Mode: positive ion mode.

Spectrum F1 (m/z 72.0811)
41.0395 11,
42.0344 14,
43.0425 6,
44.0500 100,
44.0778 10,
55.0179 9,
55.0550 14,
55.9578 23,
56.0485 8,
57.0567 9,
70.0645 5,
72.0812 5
Best ion formula, uncertain: C4H10N+. Confidence 0.64.
Peaks:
72.0812: precursor
56.0485: C3H6N+ loss of CH4
55.0550: C4H7+ loss of NH3
44.0500: C2H6N+ loss of C2H4
42.0344: C2H4N+ loss of C2H6
41.0395: C3H5+ loss of CH5N

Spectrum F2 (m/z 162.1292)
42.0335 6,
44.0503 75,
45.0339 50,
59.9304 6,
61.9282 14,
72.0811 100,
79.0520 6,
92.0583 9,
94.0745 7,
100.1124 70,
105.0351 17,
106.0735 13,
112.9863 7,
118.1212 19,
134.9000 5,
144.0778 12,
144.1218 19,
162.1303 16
By mass alone: 42.0335 C2H4N+.

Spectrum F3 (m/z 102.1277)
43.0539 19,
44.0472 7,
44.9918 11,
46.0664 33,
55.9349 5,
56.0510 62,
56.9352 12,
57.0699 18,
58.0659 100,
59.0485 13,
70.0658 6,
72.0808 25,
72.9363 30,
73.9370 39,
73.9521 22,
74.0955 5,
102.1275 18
Tentatively Triethylamine, CCN(CC)CC (C6H15N, [M+H]+).

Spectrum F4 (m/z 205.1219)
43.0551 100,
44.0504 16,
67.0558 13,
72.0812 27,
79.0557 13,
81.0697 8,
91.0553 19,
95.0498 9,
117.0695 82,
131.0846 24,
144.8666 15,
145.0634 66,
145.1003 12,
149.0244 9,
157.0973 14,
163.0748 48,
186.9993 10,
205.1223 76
Best ion formula, uncertain: C13H17O2+. Confidence 0.81.
Peaks:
205.1223: precursor
163.0748: C10H11O2+ loss of C3H6
145.1003: C11H13+ loss of C2H4O2
131.0846: C10H11+ loss of C3H6O2
117.0695: C9H9+ loss of C4H8O2
95.0498: C6H7O+
81.0697: C6H9+
43.0551: C3H7+

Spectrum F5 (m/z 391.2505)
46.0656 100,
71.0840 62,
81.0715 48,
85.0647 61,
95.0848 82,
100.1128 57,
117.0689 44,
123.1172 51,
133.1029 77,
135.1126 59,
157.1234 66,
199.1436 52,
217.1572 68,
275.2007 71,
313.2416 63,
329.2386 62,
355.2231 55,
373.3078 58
By mass alone: 135.1126 C5H15N2O2+, 123.1172 C9H15+, 117.0689 C9H9+, 100.1128 C6H14N+, 95.0848 C7H11+, 85.0647 C5H9O+, 46.0656 C2H8N+.

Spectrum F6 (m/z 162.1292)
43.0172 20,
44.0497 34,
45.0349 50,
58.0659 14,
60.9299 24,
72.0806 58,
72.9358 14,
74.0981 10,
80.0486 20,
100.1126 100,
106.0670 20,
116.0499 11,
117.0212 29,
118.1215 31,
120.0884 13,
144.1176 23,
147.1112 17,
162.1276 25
Precursor loses C4H8 to 106.0670. By mass alone: 72.0806 C4H10N+, 58.0659 C3H8N+, 44.0497 C2H6N+.

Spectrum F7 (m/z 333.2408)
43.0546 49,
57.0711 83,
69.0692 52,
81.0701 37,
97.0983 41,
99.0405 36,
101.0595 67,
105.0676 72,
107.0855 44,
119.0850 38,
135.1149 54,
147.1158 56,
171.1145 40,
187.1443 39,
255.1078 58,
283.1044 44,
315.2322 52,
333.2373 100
The ion is C21H33O3+.

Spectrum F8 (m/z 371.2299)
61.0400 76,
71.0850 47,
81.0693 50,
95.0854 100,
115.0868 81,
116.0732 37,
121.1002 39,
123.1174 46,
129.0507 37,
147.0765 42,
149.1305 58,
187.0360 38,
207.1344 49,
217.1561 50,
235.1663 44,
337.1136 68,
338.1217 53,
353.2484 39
By mass alone: 147.0765 C5H11N2O3+, 123.1174 C9H15+, 121.1002 C9H13+, 115.0868 C5H11N2O+, 95.0854 C7H11+, 81.0693 C6H9+, 71.0850 C5H11+.

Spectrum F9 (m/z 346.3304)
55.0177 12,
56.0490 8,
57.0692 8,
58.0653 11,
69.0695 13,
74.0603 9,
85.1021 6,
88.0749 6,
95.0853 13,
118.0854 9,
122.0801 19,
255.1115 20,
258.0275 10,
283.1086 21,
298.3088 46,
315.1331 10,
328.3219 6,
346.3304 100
Best ion formula, uncertain: C20H44NO3+. Confidence 0.90.
Peaks:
346.3304: precursor
328.3219: C20H42NO2+ loss of H2O
298.3088: C19H40NO+ loss of CH4O2
122.0801: C4H12NO3+
118.0854: C5H12NO2+
95.0853: C7H11+
88.0749: C4H10NO+
74.0603: C3H8NO+
69.0695: C5H9+
58.0653: C3H8N+
57.0692: C4H9+
56.0490: C3H6N+
55.0177: C3H3O+
Structure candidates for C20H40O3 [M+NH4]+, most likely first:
0.30 Glycol stearate, CCCCCCCCCCCCCCCCCC(=O)OCCO
0.13 omega-hydroxy-3,7,11,15-tetramethyl-hexadecanoate, CC(CO)CCCC(C)CCCC(C)CCCC(C)CC(=O)O
0.57 none of these

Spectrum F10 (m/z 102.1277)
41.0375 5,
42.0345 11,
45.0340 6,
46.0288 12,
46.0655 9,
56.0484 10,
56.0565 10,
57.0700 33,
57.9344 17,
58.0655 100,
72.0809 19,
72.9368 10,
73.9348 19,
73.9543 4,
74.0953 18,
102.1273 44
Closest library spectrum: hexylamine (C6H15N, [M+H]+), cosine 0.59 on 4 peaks; too weak to name it. Ranked ion formulas (unconfirmed): C6H16N+ (score 0.68, explains 44%). The first would be C6H15N as [M+H]+. Under C6H16N+: peaks explained: 74.0953 C4H12N+, 72.0809 C4H10N+, 58.0655 C3H8N+, 57.0700 C4H9+, 46.0655 C2H8N+. Precursor loses C2H7N to 57.0700.

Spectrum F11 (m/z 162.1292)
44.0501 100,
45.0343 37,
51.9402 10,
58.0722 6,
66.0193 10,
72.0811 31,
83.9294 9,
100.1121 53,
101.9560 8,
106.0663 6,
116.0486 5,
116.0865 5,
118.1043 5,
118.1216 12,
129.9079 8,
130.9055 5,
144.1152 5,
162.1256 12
By mass alone: 100.1121 C6H14N+, 44.0501 C2H6N+.

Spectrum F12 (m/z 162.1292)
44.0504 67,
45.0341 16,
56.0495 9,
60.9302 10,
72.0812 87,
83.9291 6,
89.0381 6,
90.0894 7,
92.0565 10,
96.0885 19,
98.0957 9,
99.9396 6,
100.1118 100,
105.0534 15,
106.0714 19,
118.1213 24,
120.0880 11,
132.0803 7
By mass alone: 132.0803 C9H10N+, 100.1118 C6H14N+, 89.0381 C7H5+, 56.0495 C3H6N+.

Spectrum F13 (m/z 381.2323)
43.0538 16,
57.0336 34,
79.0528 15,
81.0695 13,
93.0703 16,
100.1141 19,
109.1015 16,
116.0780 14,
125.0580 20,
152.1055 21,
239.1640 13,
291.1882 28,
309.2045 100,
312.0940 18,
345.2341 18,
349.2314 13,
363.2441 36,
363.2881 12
By mass alone: 109.1015 C8H13+, 93.0703 C7H9+, 81.0695 C6H9+, 57.0336 C3H5O+, 43.0538 C3H7+.

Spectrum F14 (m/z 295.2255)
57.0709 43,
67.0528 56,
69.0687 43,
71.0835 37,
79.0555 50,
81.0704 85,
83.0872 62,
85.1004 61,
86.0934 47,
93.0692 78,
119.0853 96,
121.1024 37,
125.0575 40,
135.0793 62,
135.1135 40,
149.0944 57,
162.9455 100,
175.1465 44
The ion is C18H31O3+.

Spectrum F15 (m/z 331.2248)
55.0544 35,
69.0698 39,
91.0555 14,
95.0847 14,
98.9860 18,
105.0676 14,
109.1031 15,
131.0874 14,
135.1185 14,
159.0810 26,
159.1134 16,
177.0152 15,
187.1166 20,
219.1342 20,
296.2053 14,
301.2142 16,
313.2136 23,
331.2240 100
Precursor loses H2O to 313.2136, CH2O to 301.2142. By mass alone: 95.0847 C7H11+, 69.0698 C5H9+, 55.0544 C4H7+.

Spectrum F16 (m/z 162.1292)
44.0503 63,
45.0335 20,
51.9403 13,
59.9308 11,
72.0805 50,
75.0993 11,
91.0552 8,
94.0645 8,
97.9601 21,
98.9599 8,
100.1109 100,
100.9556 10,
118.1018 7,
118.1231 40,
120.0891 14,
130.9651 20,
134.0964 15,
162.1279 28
By mass alone: 134.0964 C9H12N+, 72.0805 C4H10N+, 44.0503 C2H6N+.

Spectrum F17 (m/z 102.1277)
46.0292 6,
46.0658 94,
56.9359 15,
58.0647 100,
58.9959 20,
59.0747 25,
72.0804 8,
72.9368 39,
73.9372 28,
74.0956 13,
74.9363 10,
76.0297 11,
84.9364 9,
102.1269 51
Tentatively Triethylamine, CCN(CC)CC (C6H15N, [M+H]+). Likely class: Organonitrogen compounds. Confidence 0.58.
Peaks:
102.1269: precursor
74.0956: C4H12N+ loss of C2H4
72.0804: C4H10N+ loss of C2H6
58.0647: C3H8N+ loss of C3H8
46.0658: C2H8N+ loss of C4H8
Structure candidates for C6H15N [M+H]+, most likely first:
0.58 Triethylamine, CCN(CC)CC
0.42 none of these

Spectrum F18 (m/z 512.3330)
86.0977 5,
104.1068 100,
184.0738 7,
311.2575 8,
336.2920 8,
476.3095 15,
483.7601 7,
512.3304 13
Ranked ion formulas (unconfirmed): C26H46N3O7+ (score 0.12, explains 53%). By mass alone: 104.1068 C5H14NO+. Possible markers: 104.1068 (choline).

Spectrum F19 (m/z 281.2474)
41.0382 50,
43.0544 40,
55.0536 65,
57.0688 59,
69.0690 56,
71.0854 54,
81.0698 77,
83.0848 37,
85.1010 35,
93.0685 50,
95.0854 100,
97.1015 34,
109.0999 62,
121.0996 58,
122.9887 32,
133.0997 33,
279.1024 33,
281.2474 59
By mass alone: 97.1015 C7H13+, 95.0854 C7H11+, 85.1010 C6H13+, 83.0848 C6H11+, 81.0698 C6H9+, 71.0854 C5H11+, 69.0690 C5H9+, 55.0536 C4H7+, 43.0544 C3H7+, 41.0382 C3H5+.

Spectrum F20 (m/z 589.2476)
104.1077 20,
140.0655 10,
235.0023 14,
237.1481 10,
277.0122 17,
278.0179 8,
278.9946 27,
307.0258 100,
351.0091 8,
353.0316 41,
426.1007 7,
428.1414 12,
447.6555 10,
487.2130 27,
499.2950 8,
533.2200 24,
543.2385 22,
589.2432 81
Unknown.

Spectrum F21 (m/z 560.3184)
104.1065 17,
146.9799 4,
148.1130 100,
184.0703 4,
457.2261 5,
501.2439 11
Precursor loses C3H9N to 501.2439. By mass alone: 104.1065 C5H14NO+. Possible markers: 104.1065 (choline).

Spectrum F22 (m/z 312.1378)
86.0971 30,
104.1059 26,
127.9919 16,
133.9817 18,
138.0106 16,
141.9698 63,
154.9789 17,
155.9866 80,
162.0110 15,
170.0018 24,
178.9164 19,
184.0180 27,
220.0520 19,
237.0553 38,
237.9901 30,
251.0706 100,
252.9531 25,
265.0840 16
By mass alone: 86.0971 C5H12N+. Possible markers: 86.0971 (leucine or isoleucine immonium).

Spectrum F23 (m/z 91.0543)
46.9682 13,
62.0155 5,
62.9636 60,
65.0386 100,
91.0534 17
Best ion formula, uncertain: C7H7+. This spectrum alone may not be enough to confirm it. Confidence 0.80.
Peaks:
91.0534: precursor
65.0386: C5H5+ loss of C2H2

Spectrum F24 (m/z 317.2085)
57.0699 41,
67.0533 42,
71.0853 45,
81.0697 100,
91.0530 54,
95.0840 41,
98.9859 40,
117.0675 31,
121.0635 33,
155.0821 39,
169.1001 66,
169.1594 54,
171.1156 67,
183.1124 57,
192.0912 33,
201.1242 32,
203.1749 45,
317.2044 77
By mass alone: 169.1001 C13H13+, 81.0697 C6H9+, 71.0853 C5H11+, 67.0533 C5H7+, 57.0699 C4H9+.

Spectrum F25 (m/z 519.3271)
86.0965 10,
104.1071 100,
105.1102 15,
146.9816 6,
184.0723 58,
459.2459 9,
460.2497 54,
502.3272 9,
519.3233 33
By mass alone: 104.1071 C5H14NO+, 86.0965 C5H12N+. Possible markers: 104.1071 (choline).

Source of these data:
Species: Homo sapiens
Mass spectrometer: 6545 Q-TOF LC/MS
Study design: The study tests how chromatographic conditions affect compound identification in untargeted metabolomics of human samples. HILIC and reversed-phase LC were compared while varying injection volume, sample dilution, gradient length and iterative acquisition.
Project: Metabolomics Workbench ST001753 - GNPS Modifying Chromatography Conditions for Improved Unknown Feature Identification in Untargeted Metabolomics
